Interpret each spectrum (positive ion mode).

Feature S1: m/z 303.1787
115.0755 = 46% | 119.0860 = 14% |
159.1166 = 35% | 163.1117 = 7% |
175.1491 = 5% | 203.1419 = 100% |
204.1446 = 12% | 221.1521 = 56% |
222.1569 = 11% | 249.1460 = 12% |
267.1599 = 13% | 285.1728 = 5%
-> C15H27O6+; most likely C15H26O6 as [M+H]+. No structure assigned. Likely class: Prenol lipids. Observed at 2.8 min.
Peak formulas, by exact mass: 115.0755 C6H11O2+; 119.0860 C9H11+; 159.1166 C12H15+; 163.1117 C11H15O+; 203.1419 C14H19O+; 221.1521 C14H21O2+ loss of CH6O4; 267.1599 C15H23O4+ loss of 2 H2O

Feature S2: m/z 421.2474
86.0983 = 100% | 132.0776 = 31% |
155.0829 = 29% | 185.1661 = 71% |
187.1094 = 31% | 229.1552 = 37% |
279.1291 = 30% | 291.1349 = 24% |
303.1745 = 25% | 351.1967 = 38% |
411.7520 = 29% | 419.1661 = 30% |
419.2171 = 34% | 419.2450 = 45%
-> No formula scored well. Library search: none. Observed at 3.1 min.

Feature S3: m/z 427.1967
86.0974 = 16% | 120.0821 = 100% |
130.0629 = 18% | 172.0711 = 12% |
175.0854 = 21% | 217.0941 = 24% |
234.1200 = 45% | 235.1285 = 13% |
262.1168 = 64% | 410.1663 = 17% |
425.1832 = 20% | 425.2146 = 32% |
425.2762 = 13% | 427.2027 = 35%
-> C22H27N4O5+; most likely C22H26N4O5 as [M+H]+. No structure assigned. Observed at 3.0 min.
Chance of each structure for C22H26N4O5 [M+H]+: Asn-Phe-Phe, NC(=O)CC(N)C(=O)NC(Cc1ccccc1)C(=O)NC(Cc1ccccc1)C(=O)O, p=30%; Phe-Asn-Phe, NC(=O)CC(NC(=O)C(N)Cc1ccccc1)C(=O)NC(Cc1ccccc1)C(=O)O, p=28%; PheGlyGlyPhe, NC(Cc1ccccc1)C(=O)NCC(=O)NCC(=O)NC(Cc1ccccc1)C(=O)O, p=5%; other, p=37%
Peak formulas, by exact mass: 172.0711 C6H10N3O3+; 175.0854 C10H11N2O+; 235.1285 C9H19N2O5+; 262.1168 C13H16N3O3+

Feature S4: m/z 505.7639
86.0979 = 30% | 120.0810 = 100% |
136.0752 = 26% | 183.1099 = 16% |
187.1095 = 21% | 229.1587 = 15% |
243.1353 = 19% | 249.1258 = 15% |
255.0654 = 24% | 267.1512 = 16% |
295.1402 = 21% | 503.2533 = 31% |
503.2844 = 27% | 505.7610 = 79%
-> Small ions: 120.0810 C8H10N+. No formula scored well. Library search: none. Observed at 3.0 min.

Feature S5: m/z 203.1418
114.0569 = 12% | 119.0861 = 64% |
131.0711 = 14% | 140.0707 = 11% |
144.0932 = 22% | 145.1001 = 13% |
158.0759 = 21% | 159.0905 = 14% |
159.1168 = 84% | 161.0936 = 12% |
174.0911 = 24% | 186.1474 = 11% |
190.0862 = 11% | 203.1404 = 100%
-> Small ions: 159.1168 C12H15+, 159.0905 C10H11N2+, 145.1001 C11H13+, 119.0861 C9H11+. No formula scored well. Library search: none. Observed at 2.8 min.

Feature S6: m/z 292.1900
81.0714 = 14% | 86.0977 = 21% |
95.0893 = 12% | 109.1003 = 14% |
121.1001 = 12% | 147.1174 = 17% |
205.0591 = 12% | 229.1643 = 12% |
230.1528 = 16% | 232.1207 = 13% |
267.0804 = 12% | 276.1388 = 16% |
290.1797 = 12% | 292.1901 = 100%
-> Best ion formula, uncertain: C17H26NO3+. Observed at 3.1 min.

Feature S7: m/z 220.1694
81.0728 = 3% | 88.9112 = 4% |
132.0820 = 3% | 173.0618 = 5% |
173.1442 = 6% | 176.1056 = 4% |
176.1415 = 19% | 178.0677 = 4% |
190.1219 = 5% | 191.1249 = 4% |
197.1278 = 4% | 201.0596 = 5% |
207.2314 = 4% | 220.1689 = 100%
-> Ion formula C14H22NO+; adduct and structure open. This scan alone may not settle the call. Observed at 3.0 min.

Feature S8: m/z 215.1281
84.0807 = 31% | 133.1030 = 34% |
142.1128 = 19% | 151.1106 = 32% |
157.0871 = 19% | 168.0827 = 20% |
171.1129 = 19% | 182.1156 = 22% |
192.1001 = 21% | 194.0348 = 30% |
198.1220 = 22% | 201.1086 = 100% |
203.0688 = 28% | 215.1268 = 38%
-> Small ions: 84.0807 C5H10N+. No formula scored well. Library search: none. Observed at 3.1 min.

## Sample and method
Source: Mus musculus
Acquired on: maXis
Study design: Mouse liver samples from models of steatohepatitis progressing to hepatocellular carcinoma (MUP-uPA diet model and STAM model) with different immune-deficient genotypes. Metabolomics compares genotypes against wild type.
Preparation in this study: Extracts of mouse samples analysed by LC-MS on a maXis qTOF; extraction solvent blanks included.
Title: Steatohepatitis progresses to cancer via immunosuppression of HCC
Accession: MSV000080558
